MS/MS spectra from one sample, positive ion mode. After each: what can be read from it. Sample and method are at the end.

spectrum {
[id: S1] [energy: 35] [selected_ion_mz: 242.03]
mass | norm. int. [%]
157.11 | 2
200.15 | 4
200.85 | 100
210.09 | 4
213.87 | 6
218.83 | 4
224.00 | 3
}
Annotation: Likely inorganic or metal-containing ion. Confidence 0.65. Retention time: 8.2 min.

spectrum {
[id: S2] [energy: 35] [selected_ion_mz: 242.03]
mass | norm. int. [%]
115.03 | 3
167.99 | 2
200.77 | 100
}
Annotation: Likely inorganic or metal-containing ion. Confidence 0.65. Retention time: 8.7 min.

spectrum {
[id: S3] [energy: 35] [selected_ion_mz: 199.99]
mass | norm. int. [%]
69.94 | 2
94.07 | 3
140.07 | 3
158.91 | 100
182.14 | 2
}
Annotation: Likely inorganic or metal-containing ion. Confidence 0.65. Retention time: 8.8 min.

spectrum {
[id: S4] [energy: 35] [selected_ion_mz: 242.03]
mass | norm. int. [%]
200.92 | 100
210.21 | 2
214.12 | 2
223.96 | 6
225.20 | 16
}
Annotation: Likely inorganic or metal-containing ion. Confidence 0.65. Retention time: 9.0 min.

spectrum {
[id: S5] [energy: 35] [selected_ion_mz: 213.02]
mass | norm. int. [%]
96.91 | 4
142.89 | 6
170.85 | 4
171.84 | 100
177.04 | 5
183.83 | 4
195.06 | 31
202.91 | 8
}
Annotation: Likely inorganic or metal-containing ion. Confidence 0.65. Retention time: 9.2 min.

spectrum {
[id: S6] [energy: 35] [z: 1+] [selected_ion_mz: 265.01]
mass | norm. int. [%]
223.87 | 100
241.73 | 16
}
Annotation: Likely inorganic or metal-containing ion. A better scan would help confirm this. Confidence 0.78. Retention time: 9.2 min.

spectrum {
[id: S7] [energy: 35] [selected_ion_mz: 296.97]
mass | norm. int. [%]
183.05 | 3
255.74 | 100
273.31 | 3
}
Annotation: Likely inorganic or metal-containing ion. Confidence 0.65. Retention time: 9.3 min.

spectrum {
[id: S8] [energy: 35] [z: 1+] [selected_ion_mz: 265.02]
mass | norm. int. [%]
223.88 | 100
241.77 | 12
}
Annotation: Likely inorganic or metal-containing ion. A better scan would help confirm this. Confidence 0.78. Retention time: 9.3 min.

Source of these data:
Listed for the study as a whole: food metagenome, blank sample
Acquired on: LTQ-FT (Thermo Fisher Scientific)
This injection: food: Yogurt; organism: food metagenome
Dataset: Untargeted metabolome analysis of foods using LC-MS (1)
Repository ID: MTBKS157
